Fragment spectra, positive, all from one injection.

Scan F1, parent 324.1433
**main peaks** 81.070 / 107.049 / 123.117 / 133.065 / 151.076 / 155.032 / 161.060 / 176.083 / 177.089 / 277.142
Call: Ion formula probably C14H23NNaO6+. This spectrum alone may not be enough to confirm it. Retention 349 s.
Fragment ions: 161.060: C10H9O2+; 151.076: C9H11O2+; 133.065: C9H9O+; 123.117: C9H15+; 107.049: C7H7O+; 81.070: C6H9+

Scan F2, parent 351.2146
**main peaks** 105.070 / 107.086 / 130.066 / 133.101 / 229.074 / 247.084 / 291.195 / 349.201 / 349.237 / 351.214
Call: Ion formula probably C20H31O5+. This scan alone may not settle the call. Retention 350 s.

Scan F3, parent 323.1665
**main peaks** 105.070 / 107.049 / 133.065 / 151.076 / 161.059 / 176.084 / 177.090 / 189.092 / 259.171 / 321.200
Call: Ion formula probably C21H23O3+. This scan alone may not settle the call. Retention 351 s.
Fragment ions: 189.092: C12H13O2+; 161.059: C10H9O2+; 151.076: C9H11O2+; 133.065: C9H9O+; 107.049: C7H7O+; 105.070: C8H9+

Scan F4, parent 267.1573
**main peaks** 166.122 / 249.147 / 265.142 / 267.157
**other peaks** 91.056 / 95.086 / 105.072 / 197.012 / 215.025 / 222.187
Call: Composition C15H23O4+; not identified further. This scan alone may not settle the call. Retention 354 s.

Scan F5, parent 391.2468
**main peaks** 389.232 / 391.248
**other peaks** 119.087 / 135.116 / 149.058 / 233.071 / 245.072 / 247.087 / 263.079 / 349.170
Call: Ion formula probably C21H36NaO5+. This ion alone may not settle the call. Retention 374 s.

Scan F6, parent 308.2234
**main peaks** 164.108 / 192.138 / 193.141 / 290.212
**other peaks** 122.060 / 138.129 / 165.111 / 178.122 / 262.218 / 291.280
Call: Ion C18H30NO3+, likely [M+H]+ of C18H29NO3; structure open. This scan alone may not settle the call. Retention 378 s.
Structure candidates for C18H29NO3 [M+H]+, most likely first: CCCCCc1ccc(C(=O)CCCCCCCC(=O)O)[nH]1 (in silico): 0.12; other: 0.88
Fragment ions: 290.212: C18H28NO2+ (H2O lost); 262.218: C17H28NO+ (CH2O2 lost); 192.138: C12H18NO+; 178.122: C11H16NO+; 164.108: C10H14NO+; 138.129: C9H16N+; 122.060: C7H8NO+

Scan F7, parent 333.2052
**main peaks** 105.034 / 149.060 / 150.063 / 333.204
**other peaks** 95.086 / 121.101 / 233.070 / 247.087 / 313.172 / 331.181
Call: Ion formula probably C20H29O4+. This scan alone may not settle the call. Retention 375 s.
Fragment ions: 333.204: precursor; 149.060: C9H9O2+; 121.101: C9H13+; 105.034: C7H5O+; 95.086: C7H11+

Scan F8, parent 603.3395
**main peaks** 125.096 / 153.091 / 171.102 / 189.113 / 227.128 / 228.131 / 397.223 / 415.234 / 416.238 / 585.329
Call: Ion formula probably C30H51O12+. Retention 348 s.
Fragment ions: 585.329: C30H49O11+ (H2O lost); 415.234: C21H35O8+; 397.223: C21H33O7+; 227.128: C12H19O4+; 189.113: C9H17O4+; 171.102: C9H15O3+; 153.091: C9H13O2+; 125.096: C8H13O+

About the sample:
Sample origin: Homo sapiens
MS platform: impact
Method: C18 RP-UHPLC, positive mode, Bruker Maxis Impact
Material: Stool
Data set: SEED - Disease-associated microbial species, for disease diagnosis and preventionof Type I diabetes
